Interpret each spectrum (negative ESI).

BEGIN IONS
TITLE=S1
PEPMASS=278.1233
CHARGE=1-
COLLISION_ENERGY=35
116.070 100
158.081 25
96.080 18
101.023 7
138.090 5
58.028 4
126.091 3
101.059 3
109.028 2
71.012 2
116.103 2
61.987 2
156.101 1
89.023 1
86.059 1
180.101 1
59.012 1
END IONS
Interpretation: Ion formula probably C11H20NO7-. The call may need more than this one scan. RT = 295 s

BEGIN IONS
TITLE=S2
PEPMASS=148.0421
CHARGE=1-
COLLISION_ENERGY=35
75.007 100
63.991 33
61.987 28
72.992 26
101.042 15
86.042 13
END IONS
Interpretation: Composition C5H10NO2S-; not identified further. This scan alone may not settle the call. Much of the strong signal is not assigned to this ion. RT = 298 s

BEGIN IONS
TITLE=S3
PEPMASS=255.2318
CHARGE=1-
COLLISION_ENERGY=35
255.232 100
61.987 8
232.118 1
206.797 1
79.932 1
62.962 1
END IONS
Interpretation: Ion formula probably C16H31O2-. RT = 301 s

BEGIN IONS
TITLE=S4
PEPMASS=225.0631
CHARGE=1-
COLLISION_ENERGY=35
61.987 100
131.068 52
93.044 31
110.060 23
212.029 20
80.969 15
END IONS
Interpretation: Composition C11H10N2NaO2-; not identified further. Another ion of the same compound would help confirm this. Much of the strong signal is not assigned to this ion. RT = 301 s

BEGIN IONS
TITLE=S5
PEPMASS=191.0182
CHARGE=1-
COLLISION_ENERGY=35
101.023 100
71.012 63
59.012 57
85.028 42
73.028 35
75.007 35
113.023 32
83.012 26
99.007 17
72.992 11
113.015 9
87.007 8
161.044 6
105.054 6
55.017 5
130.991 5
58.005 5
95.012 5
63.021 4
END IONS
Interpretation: Composition C6H7O7-; not identified further. This scan alone may not settle the call. Much of the strong signal is not assigned to this ion. RT = 304 s

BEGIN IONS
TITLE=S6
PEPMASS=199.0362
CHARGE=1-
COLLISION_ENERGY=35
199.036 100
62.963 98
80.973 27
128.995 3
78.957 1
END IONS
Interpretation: Ion formula probably C5H12O6P-. Much of the strong signal is not assigned to this ion. RT = 308 s

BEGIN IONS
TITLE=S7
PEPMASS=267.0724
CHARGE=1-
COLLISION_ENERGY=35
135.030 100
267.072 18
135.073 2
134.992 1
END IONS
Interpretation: Tentatively Inosine, O=c1nc[nH]c2c1ncn2C1OC(CO)C(O)C1O or a related isomer (C10H12N4O5, [M-H]-). RT = 311 s.
Assigned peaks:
135.030 C4H7O5- (loss of C6H4N4)
267.072 C10H11N4O5- (precursor)
Possible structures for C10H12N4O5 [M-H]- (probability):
Inosine, O=c1nc[nH]c2c1ncn2C1OC(CO)C(O)C1O: 0.48
Allopurinol riboside, OCC1OC(n2ncc3c(O)ncnc32)C(O)C1O: 0.06
2-(hydroxymethyl)-5-(7H-purin-6-yloxy)oxolane-3,4-diol, OCC1OC(Oc2ncnc3nc[nH]c23)C(O)C1O: 0.04
2-(hydroxymethyl)-5-(2-hydroxypurin-9-yl)oxolane-3,4-diol, O=c1nc2c(c[nH]1)ncn2C1OC(CO)C(O)C1O: 0.04
not listed: 0.38

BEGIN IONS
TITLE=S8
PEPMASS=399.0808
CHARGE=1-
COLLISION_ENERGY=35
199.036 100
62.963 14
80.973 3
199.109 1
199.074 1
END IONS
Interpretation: The ion at 199.036 would be the monomer if this is a proton-bound dimer. Candidate ion formulas, none certain: C12H20N2O11P-, score 0.15. RT = 314 s

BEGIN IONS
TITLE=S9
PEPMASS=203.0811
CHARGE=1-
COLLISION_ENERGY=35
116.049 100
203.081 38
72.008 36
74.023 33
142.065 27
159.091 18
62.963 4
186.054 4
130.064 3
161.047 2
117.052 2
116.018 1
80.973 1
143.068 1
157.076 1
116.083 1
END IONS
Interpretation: Ion formula probably C11H11N2O2-. The call may need more than this one scan. Much of the strong signal is not assigned to this ion. RT = 317 s

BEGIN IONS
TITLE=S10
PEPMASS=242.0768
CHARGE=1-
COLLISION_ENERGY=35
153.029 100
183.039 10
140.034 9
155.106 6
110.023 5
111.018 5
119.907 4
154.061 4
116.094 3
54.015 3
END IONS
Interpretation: Composition C9H12N3O5-; not identified further. Much of the strong signal is not assigned to this ion. RT = 320 s

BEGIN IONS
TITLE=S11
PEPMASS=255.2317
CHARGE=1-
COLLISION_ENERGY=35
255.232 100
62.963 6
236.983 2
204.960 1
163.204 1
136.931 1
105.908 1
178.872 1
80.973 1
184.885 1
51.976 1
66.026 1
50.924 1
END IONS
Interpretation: Ion formula probably C16H31O2-. RT = 326 s

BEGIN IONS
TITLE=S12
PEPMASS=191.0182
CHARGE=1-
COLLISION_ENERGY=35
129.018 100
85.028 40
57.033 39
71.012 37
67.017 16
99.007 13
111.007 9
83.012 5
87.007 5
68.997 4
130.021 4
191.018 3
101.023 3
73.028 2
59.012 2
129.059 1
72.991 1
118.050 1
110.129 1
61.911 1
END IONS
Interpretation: Composition C6H7O7-; not identified further. Much of the strong signal is not assigned to this ion. RT = 329 s

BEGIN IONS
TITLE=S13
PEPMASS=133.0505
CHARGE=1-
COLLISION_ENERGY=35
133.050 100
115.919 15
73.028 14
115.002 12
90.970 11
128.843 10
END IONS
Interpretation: Ion formula probably C5H9O4-. RT = 332 s

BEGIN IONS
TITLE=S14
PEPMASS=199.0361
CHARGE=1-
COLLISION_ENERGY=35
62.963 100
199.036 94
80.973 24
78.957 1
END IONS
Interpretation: Ion formula probably C5H12O6P-. Much of the strong signal is not assigned to this ion. RT = 332 s

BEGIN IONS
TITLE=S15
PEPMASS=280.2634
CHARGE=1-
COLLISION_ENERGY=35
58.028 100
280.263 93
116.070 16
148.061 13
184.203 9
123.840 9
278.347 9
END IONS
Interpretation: Ion formula probably C18H34NO-. This scan alone may not settle the call. RT = 335 s

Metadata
Source: Mus musculus
Acquired on: Thermo Q Exactive Orbitrap
Treatment: 13C-glucose infusion of dam for 3 hours
Health: normal pregnancy (euglycemic)
Time: embryonic day 12
Material: maternal serum
Genotype: wild type dam
Sample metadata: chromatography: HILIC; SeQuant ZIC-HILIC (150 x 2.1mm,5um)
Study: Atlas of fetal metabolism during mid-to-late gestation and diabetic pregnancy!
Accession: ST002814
